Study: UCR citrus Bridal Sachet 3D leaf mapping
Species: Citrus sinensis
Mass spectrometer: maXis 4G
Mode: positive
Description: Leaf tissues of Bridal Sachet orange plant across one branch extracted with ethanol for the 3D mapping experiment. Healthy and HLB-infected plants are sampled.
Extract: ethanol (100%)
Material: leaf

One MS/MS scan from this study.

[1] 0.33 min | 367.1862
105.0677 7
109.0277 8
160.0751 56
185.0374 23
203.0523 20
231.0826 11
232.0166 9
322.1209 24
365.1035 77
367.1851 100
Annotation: Composition C18H27N2O6+; not identified further. This scan alone may not settle the call.
